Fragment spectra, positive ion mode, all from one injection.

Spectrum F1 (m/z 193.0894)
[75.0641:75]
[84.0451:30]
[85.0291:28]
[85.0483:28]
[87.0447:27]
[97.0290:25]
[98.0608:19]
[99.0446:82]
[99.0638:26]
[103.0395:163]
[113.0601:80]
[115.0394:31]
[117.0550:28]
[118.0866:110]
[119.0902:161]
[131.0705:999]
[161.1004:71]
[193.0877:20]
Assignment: Likely formula C8H17O3S ([M]+, ion C8H17O3S+). Confidence 0.71. Retention 0.9 min.
Peaks:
  99.0446 C5H7O2+ (C3H10OS lost)
  103.0395 C4H7O3+ (C4H10S lost)
  113.0601 C6H9O2+ (C2H8OS lost)
  131.0705 C6H11O3+ (C2H6S lost)
  193.0877 C8H17O3S+ precursor
Possible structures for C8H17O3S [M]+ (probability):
  COC(=O)CC(O)CC[S+](C)C (in silico) (0.14)
  other (0.86)

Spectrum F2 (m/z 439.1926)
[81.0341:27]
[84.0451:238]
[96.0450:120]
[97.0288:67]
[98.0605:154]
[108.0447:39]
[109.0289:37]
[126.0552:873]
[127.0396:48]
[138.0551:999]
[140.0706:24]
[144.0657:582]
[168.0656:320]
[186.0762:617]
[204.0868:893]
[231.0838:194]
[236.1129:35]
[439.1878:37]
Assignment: [M+H]+ of C17H30N2O11; a weak lead is alpha-GalNpAc-(1->3)-GalpNAc-OMe, COC1OC(CO)C(O)C(OC2OC(CO)C(O)C(O)C2NC(C)=O)C1NC(C)=O or something close to it. Likely class: Organooxygen compounds. Confidence 0.52. Retention 0.9 min.
Peaks:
  84.0451 C4H6NO+
  96.0450 C5H6NO+
  97.0288 C5H5O2+
  98.0605 C5H8NO+
  126.0552 C6H8NO2+
  127.0396 C6H7O3+
  138.0551 C7H8NO2+
  144.0657 C6H10NO3+
  168.0656 C8H10NO3+
  186.0762 C8H12NO4+
  204.0868 C8H14NO5+
  439.1878 C17H31N2O11+ precursor
Possible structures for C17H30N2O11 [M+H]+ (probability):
  alpha-GalNpAc-(1->3)-GalpNAc-OMe, COC1OC(CO)C(O)C(OC2OC(CO)C(O)C(O)C2NC(C)=O)C1NC(C)=O (0.06)
  COC1OC(CO)C(OC2OC(CO)C(O)C(O)C2NC(C)=O)C(O)C1NC(C)=O (0.06)
  other (0.88)

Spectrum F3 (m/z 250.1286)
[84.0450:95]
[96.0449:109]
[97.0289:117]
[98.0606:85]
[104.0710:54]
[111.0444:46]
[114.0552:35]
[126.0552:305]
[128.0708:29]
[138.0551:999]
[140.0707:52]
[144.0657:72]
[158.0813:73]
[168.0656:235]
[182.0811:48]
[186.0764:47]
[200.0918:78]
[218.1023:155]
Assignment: [M+H]+ of C10H19NO6; a weak lead is COC1OC(CO)C(OC)C(O)C1NC(C)=O or something close to it. Likely class: Organooxygen compounds. Confidence 0.50. Retention 0.9 min.
Peaks:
  84.0450 C4H6NO+
  96.0449 C5H6NO+
  97.0289 C5H5O2+
  98.0606 C5H8NO+
  104.0710 C4H10NO2+
  111.0444 C6H7O2+
  126.0552 C6H8NO2+
  138.0551 C7H8NO2+
  140.0707 C7H10NO2+
  144.0657 C6H10NO3+
  158.0813 C7H12NO3+ (C3H8O3 lost)
  168.0656 C8H10NO3+ (C2H10O3 lost)
  182.0811 C9H12NO3+ (CH8O3 lost)
  186.0764 C8H12NO4+ (C2H8O2 lost)
  200.0918 C9H14NO4+ (CH6O2 lost)
  218.1023 C9H16NO5+ (CH4O lost)

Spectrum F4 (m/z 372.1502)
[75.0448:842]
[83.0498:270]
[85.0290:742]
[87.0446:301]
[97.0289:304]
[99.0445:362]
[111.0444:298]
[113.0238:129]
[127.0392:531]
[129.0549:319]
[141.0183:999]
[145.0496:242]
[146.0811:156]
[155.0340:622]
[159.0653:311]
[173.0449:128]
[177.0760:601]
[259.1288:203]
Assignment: [M+NH4]+ of C13H22O11; a weak lead is COC1OC(C(=O)O)C(OC2OC(C)C(O)C(O)C2O)C(O)C1O or something close to it. Likely class: Organooxygen compounds. Confidence 0.51. Retention 1.0 min.
Peaks:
  75.0448 C3H7O2+
  83.0498 C5H7O+
  85.0290 C4H5O2+
  87.0446 C4H7O2+
  97.0289 C5H5O2+
  99.0445 C5H7O2+
  111.0444 C6H7O2+
  113.0238 C5H5O3+
  127.0392 C6H7O3+
  129.0549 C6H9O3+
  141.0183 C6H5O4+
  145.0496 C6H9O4+
  155.0340 C7H7O4+
  159.0653 C7H11O4+
  173.0449 C7H9O5+
  177.0760 C7H13O5+

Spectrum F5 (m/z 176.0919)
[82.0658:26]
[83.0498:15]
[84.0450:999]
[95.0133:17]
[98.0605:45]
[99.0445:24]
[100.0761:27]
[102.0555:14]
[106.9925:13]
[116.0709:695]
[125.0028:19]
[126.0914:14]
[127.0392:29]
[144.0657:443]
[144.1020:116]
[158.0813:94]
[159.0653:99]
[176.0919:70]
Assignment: Tentatively dimethyl 2-aminopentanedioate, COC(=O)CCC(N)C(=O)OC (C7H13NO4, [M+H]+). Likely class: Carboxylic acids and derivatives. Confidence 0.70. Retention 1.0 min.
Peaks:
  84.0450 C4H6NO+ (C3H8O3 lost)
  98.0605 C5H8NO+ (C2H6O3 lost)
  116.0709 C5H10NO2+ (C2H4O2 lost)
  144.0657 C6H10NO3+ (CH4O lost)
  158.0813 C7H12NO3+ (H2O lost)
  159.0653 C7H11O4+ (NH3 lost)
  176.0919 C7H14NO4+ precursor
Possible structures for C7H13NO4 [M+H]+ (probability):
  dimethyl 2-aminopentanedioate, COC(=O)CCC(N)C(=O)OC (0.70)
  other (0.30)

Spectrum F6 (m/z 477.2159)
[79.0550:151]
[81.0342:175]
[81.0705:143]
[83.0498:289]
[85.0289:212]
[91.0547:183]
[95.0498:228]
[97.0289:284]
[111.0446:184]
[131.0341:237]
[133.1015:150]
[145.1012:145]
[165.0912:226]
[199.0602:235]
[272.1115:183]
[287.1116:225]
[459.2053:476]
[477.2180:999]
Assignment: Neutral losses: H2O to 459.2053. Small ions: 145.1012 C11H13+, 133.1015 C10H13+, 131.0341 C5H7O4+, 111.0446 C6H7O2+, 97.0289 C5H5O2+, 95.0498 C6H7O+, 91.0547 C7H7+, 85.0289 C4H5O2+, 83.0498 C5H7O+, 81.0705 C6H9+, 81.0342 C5H5O+, 79.0550 C6H7+. Often a marker: 91.0547 (benzyl or tropylium); isomers are possible. Tentative formulas, best first: C23H33N4O5S+, score 0.26. Retention 1.0 min.

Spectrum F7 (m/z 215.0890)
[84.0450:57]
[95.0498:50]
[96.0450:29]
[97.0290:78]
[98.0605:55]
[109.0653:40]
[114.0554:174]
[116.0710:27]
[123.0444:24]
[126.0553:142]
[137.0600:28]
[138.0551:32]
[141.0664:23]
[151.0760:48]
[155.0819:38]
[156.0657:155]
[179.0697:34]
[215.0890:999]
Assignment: Ion formula probably C8H16NaO5+. A better scan would help confirm this. Retention 1.1 min.

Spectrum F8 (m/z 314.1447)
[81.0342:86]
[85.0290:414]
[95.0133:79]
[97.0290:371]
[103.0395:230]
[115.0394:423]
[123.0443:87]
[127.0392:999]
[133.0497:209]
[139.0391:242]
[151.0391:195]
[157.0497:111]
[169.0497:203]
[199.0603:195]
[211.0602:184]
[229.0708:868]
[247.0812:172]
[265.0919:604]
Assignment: [M+NH4]+ of C11H20O9; a weak lead is COC(=O)C1(OC)CC(O)C(O)C(C(O)C(O)CO)O1 or something close to it. Likely class: Organooxygen compounds. Confidence 0.50. Retention 1.1 min.
Peaks:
  81.0342 C5H5O+
  85.0290 C4H5O2+
  95.0133 C5H3O2+
  97.0290 C5H5O2+
  103.0395 C4H7O3+
  115.0394 C5H7O3+
  123.0443 C7H7O2+
  127.0392 C6H7O3+
  133.0497 C5H9O4+
  139.0391 C7H7O3+
  151.0391 C8H7O3+
  157.0497 C7H9O4+
  169.0497 C8H9O4+
  199.0603 C9H11O5+
  211.0602 C10H11O5+
  229.0708 C10H13O6+ (CH11NO3 lost)
  247.0812 C10H15O7+ (CH9NO2 lost)
  265.0919 C10H17O8+ (CH7NO lost)
Possible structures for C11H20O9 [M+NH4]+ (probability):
  COC(=O)C1(OC)CC(O)C(O)C(C(O)C(O)CO)O1 (0.20)
  other (0.80)

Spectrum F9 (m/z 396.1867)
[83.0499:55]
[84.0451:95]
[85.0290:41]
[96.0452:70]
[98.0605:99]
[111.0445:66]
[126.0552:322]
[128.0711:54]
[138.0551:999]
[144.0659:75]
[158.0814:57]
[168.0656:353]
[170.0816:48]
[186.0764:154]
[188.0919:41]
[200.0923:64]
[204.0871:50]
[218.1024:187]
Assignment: [M+H]+ of C16H29NO10; a weak lead is COC1OC(C)C(OC2OC(CO)C(O)C(OC)C2NC(C)=O)C(O)C1O or something close to it. Confidence 0.51. Retention 1.2 min.
Peaks:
  83.0499 C5H7O+
  84.0451 C4H6NO+
  85.0290 C4H5O2+
  96.0452 C5H6NO+
  98.0605 C5H8NO+
  111.0445 C6H7O2+
  126.0552 C6H8NO2+
  128.0711 C6H10NO2+
  138.0551 C7H8NO2+
  144.0659 C6H10NO3+
  158.0814 C7H12NO3+
  168.0656 C8H10NO3+
  170.0816 C8H12NO3+
  186.0764 C8H12NO4+
  188.0919 C8H14NO4+
  200.0923 C9H14NO4+
  204.0871 C8H14NO5+
  218.1024 C9H16NO5+

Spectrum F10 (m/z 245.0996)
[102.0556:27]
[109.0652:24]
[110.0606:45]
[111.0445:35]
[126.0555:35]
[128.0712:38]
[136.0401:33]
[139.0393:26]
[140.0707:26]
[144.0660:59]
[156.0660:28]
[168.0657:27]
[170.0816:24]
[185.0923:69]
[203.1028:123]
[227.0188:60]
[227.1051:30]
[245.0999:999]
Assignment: Small ions: 170.0816 C8H12NO3+, 168.0657 C8H10NO3+, 140.0707 C7H10NO2+, 128.0712 C6H10NO2+, 126.0555 C6H8NO2+, 110.0606 C6H8NO+, 109.0652 C7H9O+, 102.0556 C4H8NO2+. Retention 1.3 min.

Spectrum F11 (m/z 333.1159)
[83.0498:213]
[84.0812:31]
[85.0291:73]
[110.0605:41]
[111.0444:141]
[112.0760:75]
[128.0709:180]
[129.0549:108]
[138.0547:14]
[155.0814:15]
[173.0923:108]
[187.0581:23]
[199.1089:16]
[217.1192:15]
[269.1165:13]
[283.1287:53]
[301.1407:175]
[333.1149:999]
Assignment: Neutral losses: C6H10O4 to 187.0581. Small ions: 173.0923 C7H13N2O3+, 129.0549 C6H9O3+, 128.0709 C6H10NO2+, 112.0760 C6H10NO+, 111.0444 C6H7O2+, 110.0605 C6H8NO+, 85.0291 C4H5O2+, 84.0812 C5H10N+, 83.0498 C5H7O+. Retention 1.3 min.

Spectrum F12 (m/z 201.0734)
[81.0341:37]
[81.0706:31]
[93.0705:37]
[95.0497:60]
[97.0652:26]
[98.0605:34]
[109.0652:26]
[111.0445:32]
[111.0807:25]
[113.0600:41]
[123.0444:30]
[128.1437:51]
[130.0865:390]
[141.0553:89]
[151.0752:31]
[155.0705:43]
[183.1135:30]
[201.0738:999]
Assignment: Likely formula C7H14O5 ([M+Na]+, ion C7H14NaO5+). Retention 1.3 min.

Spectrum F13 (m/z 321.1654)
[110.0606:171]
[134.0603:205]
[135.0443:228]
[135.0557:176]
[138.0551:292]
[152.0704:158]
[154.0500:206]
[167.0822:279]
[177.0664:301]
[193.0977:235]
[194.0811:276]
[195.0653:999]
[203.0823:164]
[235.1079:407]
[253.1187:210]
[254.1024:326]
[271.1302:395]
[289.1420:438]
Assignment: Likely formula C13H24N2O7 ([M+H]+, ion C13H25N2O7+). Confidence 0.90. Retention 1.3 min.
Peaks:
  110.0606 C6H8NO+
  134.0603 C8H8NO+
  135.0443 C8H7O2+
  135.0557 C7H7N2O+
  138.0551 C7H8NO2+
  152.0704 C8H10NO2+
  154.0500 C7H8NO3+
  167.0822 C8H11N2O2+
  193.0977 C10H13N2O2+
  194.0811 C10H12NO3+
  195.0653 C10H11O4+
  203.0823 C11H11N2O2+
  235.1079 C12H15N2O3+ (CH10O4 lost)
  253.1187 C12H17N2O4+ (CH8O3 lost)
  254.1024 C12H16NO5+ (CH9NO2 lost)
  271.1302 C12H19N2O5+ (CH6O2 lost)

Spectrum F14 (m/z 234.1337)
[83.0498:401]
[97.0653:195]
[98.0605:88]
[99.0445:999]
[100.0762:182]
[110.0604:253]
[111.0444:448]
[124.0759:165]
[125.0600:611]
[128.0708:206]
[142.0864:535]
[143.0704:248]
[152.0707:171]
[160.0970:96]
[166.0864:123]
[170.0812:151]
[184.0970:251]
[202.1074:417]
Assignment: [M+H]+ of C10H19NO5; a weak lead is N-(4-hydroxy-2,5-dimethoxy-6-methyloxan-3-yl)acetamide, COC1OC(C)C(OC)C(O)C1NC(C)=O or something close to it. Confidence 0.51. Retention 1.3 min.
Peaks:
  83.0498 C5H7O+
  97.0653 C6H9O+
  98.0605 C5H8NO+
  99.0445 C5H7O2+
  100.0762 C5H10NO+
  110.0604 C6H8NO+
  111.0444 C6H7O2+
  124.0759 C7H10NO+
  125.0600 C7H9O2+
  128.0708 C6H10NO2+
  142.0864 C7H12NO2+ (C3H8O3 lost)
  143.0704 C7H11O3+ (C3H9NO2 lost)
  152.0707 C8H10NO2+ (C2H10O3 lost)
  160.0970 C7H14NO3+ (C3H6O2 lost)
  166.0864 C9H12NO2+ (CH8O3 lost)
  170.0812 C8H12NO3+ (C2H8O2 lost)
  184.0970 C9H14NO3+ (CH6O2 lost)
  202.1074 C9H16NO4+ (CH4O lost)

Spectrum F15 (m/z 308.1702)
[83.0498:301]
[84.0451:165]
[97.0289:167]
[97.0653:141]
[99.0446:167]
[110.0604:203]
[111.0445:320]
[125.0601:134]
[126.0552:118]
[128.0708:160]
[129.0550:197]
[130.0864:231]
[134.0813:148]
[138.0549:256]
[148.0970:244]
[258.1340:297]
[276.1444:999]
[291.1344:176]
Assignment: Likely formula C13H25NO7 ([M+H]+, ion C13H26NO7+). A better scan would help confirm this. Confidence 0.76. Retention 1.4 min.
Peaks:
  83.0498 C5H7O+
  84.0451 C4H6NO+
  97.0289 C5H5O2+
  97.0653 C6H9O+
  99.0446 C5H7O2+
  110.0604 C6H8NO+
  111.0445 C6H7O2+
  125.0601 C7H9O2+
  126.0552 C6H8NO2+
  128.0708 C6H10NO2+
  129.0550 C6H9O3+
  130.0864 C6H12NO2+
  134.0813 C5H12NO3+
  138.0549 C7H8NO2+
  148.0970 C6H14NO3+
  258.1340 C12H20NO5+ (CH6O2 lost)
  276.1444 C12H22NO6+ (CH4O lost)

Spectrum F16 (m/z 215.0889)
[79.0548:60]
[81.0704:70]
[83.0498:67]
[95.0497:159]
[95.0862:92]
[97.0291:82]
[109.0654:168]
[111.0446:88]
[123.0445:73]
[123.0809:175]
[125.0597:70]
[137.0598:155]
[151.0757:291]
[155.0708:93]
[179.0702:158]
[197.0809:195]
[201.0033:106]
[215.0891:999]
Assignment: Small ions: 79.0548 C6H7+. Retention 1.5 min.

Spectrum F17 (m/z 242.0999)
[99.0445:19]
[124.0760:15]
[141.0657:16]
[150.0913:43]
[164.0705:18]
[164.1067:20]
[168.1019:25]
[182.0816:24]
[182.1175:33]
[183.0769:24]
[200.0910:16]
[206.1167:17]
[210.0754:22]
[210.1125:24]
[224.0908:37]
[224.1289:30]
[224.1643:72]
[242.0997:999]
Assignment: Ion formula C9H17NNaO5+; adduct and structure open. This ion alone may not settle the call. Retention 1.5 min.

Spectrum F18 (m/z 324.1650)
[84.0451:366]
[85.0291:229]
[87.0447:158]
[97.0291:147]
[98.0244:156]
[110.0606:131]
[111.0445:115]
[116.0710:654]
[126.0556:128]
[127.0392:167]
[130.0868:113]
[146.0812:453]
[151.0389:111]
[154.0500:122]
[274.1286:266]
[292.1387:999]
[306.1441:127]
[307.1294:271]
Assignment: Likely formula C13H25NO8 ([M+H]+, ion C13H26NO8+). Confidence 0.82. Retention 1.5 min.
Peaks:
  84.0451 C4H6NO+
  85.0291 C4H5O2+
  87.0447 C4H7O2+
  97.0291 C5H5O2+
  98.0244 C4H4NO2+
  110.0606 C6H8NO+
  111.0445 C6H7O2+
  116.0710 C5H10NO2+
  126.0556 C6H8NO2+
  127.0392 C6H7O3+
  130.0868 C6H12NO2+
  146.0812 C6H12NO3+
  151.0389 C8H7O3+
  154.0500 C7H8NO3+
  274.1286 C12H20NO6+ (CH6O2 lost)
  292.1387 C12H22NO7+ (CH4O lost)

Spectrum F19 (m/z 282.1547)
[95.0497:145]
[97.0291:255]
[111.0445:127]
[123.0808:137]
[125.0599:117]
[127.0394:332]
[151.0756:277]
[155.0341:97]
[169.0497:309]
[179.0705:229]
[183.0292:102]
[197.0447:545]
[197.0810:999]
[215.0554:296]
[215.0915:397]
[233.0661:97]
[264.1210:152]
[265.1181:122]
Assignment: Ion formula probably C11H24NO7+. Confidence 0.76. Retention 1.5 min.
Peaks:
  95.0497 C6H7O+
  97.0291 C5H5O2+
  111.0445 C6H7O2+
  123.0808 C8H11O+
  125.0599 C7H9O2+
  127.0394 C6H7O3+
  151.0756 C9H11O2+
  155.0341 C7H7O4+
  169.0497 C8H9O4+
  179.0705 C10H11O3+
  197.0810 C10H13O4+ (CH11NO3 lost)
  215.0915 C10H15O5+ (CH9NO2 lost)

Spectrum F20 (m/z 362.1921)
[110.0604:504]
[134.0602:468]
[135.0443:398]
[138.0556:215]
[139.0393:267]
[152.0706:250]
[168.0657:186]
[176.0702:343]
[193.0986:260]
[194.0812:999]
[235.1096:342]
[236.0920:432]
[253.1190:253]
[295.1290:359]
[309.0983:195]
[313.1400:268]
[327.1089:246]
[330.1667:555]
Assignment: Neutral losses: CH4O to 330.1667. Small ions: 168.0657 C8H10NO3+, 152.0706 C8H10NO2+, 139.0393 C7H7O3+, 138.0556 C7H8NO2+, 110.0604 C6H8NO+. Tentative formulas, best first: C15H28N3O7+, score 0.14. Retention 1.6 min.

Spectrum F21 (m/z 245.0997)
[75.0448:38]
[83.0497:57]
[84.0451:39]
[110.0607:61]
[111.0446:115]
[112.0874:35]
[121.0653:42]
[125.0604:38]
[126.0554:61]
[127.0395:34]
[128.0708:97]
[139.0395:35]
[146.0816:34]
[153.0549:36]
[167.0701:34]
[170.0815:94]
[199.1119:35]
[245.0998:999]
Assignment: Ion formula probably C9H18NaO6+. Retention 1.7 min.

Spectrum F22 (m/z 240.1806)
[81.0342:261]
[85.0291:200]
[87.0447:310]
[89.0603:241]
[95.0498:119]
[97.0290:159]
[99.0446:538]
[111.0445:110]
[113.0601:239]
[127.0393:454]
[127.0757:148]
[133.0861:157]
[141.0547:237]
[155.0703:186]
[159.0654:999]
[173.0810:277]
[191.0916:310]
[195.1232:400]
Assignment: Likely formula C10H22O5 ([M+NH4]+, ion C10H26NO5+). Confidence 0.89. Retention 1.8 min.
Peaks:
  81.0342 C5H5O+
  85.0291 C4H5O2+
  87.0447 C4H7O2+
  89.0603 C4H9O2+
  95.0498 C6H7O+
  97.0290 C5H5O2+
  99.0446 C5H7O2+
  111.0445 C6H7O2+
  113.0601 C6H9O2+
  127.0757 C7H11O2+
  195.1232 C8H19O5+ (C2H7N lost)

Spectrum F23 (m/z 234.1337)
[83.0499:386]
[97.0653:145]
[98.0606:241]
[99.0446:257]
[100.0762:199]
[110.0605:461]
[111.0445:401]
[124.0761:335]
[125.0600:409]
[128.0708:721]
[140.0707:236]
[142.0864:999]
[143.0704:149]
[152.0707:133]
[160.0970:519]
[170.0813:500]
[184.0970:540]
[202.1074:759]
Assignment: [M+H]+ of C10H19NO5; a weak lead is N-(4-hydroxy-2,5-dimethoxy-6-methyloxan-3-yl)acetamide, COC1OC(C)C(OC)C(O)C1NC(C)=O or something close to it. Confidence 0.51. Retention 1.8 min.
Peaks:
  83.0499 C5H7O+
  97.0653 C6H9O+
  98.0606 C5H8NO+
  99.0446 C5H7O2+
  100.0762 C5H10NO+
  110.0605 C6H8NO+
  111.0445 C6H7O2+
  124.0761 C7H10NO+
  125.0600 C7H9O2+
  128.0708 C6H10NO2+
  140.0707 C7H10NO2+ (C3H10O3 lost)
  142.0864 C7H12NO2+ (C3H8O3 lost)
  143.0704 C7H11O3+ (C3H9NO2 lost)
  152.0707 C8H10NO2+ (C2H10O3 lost)
  160.0970 C7H14NO3+ (C3H6O2 lost)
  170.0813 C8H12NO3+ (C2H8O2 lost)
  184.0970 C9H14NO3+ (CH6O2 lost)
  202.1074 C9H16NO4+ (CH4O lost)

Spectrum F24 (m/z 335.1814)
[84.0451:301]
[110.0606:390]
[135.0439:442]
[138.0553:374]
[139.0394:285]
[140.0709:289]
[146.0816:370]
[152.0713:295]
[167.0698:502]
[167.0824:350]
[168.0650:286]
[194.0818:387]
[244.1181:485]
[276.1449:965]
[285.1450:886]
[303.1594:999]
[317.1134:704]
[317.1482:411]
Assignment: Ion formula probably C14H27N2O7+. This ion alone may not settle the call. Confidence 0.58. Retention 1.8 min.
Peaks:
  84.0451 C4H6NO+
  110.0606 C6H8NO+
  135.0439 C8H7O2+
  138.0553 C7H8NO2+
  139.0394 C7H7O3+
  140.0709 C7H10NO2+
  146.0816 C6H12NO3+
  152.0713 C8H10NO2+
  167.0698 C9H11O3+
  167.0824 C8H11N2O2+
  168.0650 C8H10NO3+
  244.1181 C11H18NO5+ (C3H9NO2 lost)
  276.1449 C12H22NO6+ (C2H5NO lost)
  285.1450 C13H21N2O5+ (CH6O2 lost)
  317.1482 C14H23NO7+•

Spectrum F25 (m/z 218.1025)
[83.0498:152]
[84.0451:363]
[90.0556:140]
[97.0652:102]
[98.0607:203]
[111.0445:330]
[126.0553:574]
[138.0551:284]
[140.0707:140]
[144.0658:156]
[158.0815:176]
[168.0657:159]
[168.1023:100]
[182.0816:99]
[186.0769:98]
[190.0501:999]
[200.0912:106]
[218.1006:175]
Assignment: Ion formula C9H16NO5+; adduct and structure open. Confidence 1.00. Retention 1.9 min.
Peaks:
  83.0498 C5H7O+
  84.0451 C4H6NO+
  90.0556 C3H8NO2+
  97.0652 C6H9O+
  98.0607 C5H8NO+
  111.0445 C6H7O2+
  126.0553 C6H8NO2+ (C3H8O3 lost)
  138.0551 C7H8NO2+ (C2H8O3 lost)
  140.0707 C7H10NO2+ (C2H6O3 lost)
  144.0658 C6H10NO3+ (C3H6O2 lost)
  158.0815 C7H12NO3+ (C2H4O2 lost)
  168.0657 C8H10NO3+ (CH6O2 lost)
  182.0816 C9H12NO3+ (2 H2O lost)
  186.0769 C8H12NO4+ (CH4O lost)
  200.0912 C9H14NO4+ (H2O lost)
  218.1006 C9H16NO5+ precursor

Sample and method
Source given for the study: environmental samples
Instrument: Q Exactive
Preparation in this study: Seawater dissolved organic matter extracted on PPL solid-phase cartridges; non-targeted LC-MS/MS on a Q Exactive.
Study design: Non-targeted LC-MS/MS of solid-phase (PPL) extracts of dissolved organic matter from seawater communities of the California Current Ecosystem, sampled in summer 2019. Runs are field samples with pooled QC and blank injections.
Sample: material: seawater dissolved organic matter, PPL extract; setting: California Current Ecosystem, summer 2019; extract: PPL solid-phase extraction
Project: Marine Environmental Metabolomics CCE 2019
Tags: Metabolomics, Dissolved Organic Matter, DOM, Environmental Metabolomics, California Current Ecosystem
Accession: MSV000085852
